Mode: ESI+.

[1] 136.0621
64.007:41 64.955:17 65.013:100[C3HN2+ (C2H5N3 lost)] 66.021:6 79.043:5
Result: Ion formula probably C5H6N5+. Retention 0.5 min.

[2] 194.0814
51.022:7[C4H3+ (C6H9NO3 lost)] 53.039:74[C4H5+ (C6H7NO3 lost)] 54.042:5 55.018:100[C3H3O+ (C7H9NO2 lost)] 56.021:6 57.057:15 63.022:14[C5H3+ (C5H9NO3 lost)] 64.029:3 77.037:5[C6H5+ (C4H7NO3 lost)] 81.033:56[C5H5O+ (C5H7NO2 lost)] 91.021:8 103.056:13 151.903:2
Result: Ion C10H12NO3+, likely [M+H]+ of C10H11NO3; structure open. Retention 0.5 min.
Chance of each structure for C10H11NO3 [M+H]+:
  N-methyl-2,3-dihydro-1,4-benzodioxine-3-carboxamide, CNC(=O)C1COc2ccccc2O1: 0.16
  not listed: 0.84

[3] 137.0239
50.015:78 51.023:32[C4H3+ (C3H2O3 lost)] 51.940:11 53.001:52[C3HO+ (C4H4O2 lost)] 55.020:30 55.934:18 61.007:74 62.015:100 63.024:8[C5H3+ (C2H2O3 lost)] 65.000:29 65.014:30 67.041:11 74.012:28
Result: Ion C7H5O3+, likely [M+H]+ of C7H4O3; structure open. Retention 0.6 min.
Chance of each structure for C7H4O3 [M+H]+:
  2,5-dihydroxybicyclo[4.1.0]hepta-1,3,5-trien-7-one, O=c1c2c(O)ccc(O)c12: 0.23
  2,3-dihydroxybicyclo[4.1.0]hepta-1(6),2,4-trien-7-one, O=c1c2ccc(O)c(O)c12: 0.09
  5,6-dioxocyclohexa-1,3-diene-1-carbaldehyde, O=CC1=CC=CC(=O)C1=O: 0.09
  O=Cc1ccc(O)c2c1O2: 0.06
  not listed: 0.53

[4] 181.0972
51.021:15 55.936:9 56.050:13[C3H6N+ (C6H7NO2 lost)] 57.020:3 64.031:5 68.048:28 70.064:100[C4H8N+ (C5H5NO2 lost)] 71.068:11 72.936:6 77.035:4 78.048:14 89.036:15[C2H5N2O2+ (C7H8 lost)] 164.052:6
Result: The ion is C9H13N2O2+. A better scan would help confirm this. Retention 0.6 min.

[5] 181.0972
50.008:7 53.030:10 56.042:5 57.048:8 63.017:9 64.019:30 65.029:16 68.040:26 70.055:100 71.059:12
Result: Ion formula probably C9H13N2O2+. A better scan would help confirm this. Some main peaks are unassigned, so the spectrum may be mixed. Retention 0.6 min.

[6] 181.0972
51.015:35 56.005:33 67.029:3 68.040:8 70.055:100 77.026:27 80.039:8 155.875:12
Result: Ion formula probably C9H13N2O2+. A better scan would help confirm this. Some main peaks are unassigned, so the spectrum may be mixed. Retention 0.6 min.

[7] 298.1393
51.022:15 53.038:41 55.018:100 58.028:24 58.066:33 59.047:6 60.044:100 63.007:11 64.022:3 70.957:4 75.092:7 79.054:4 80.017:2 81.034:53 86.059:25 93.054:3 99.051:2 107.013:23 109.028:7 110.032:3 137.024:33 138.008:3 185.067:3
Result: Fragments with one fitting formula: 86.059 C4H8NO+, 75.092 C3H11N2+, 60.044 C2H6NO+, 59.047 C3H7O+, 58.066 C3H8N+, 58.028 C2H4NO+, 55.018 C3H3O+. Formula candidates: C13H20N3O5+ 0.27. Retention 0.6 min.

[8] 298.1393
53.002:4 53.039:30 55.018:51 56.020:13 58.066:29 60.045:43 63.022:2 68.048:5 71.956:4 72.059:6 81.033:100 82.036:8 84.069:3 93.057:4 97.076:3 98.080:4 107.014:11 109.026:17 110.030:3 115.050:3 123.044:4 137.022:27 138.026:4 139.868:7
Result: Fragments with one fitting formula: 60.045 C2H6NO+, 58.066 C3H8N+, 55.018 C3H3O+, 53.039 C4H5+. Formula candidates: C13H20N3O5+ 0.25. Retention 0.6 min.

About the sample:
Sample origin: Antarctic bacteria
MS platform: Agilent QTOF
Study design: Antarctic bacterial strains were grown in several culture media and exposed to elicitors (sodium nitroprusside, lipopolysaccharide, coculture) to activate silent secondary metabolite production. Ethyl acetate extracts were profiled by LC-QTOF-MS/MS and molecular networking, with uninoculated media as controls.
Treatment: lipopolysaccharide (LPS)
Medium: CGA
Data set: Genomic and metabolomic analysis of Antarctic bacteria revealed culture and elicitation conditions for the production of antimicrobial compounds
Keywords: Metabolome, Antarctic, Bacteria
Repository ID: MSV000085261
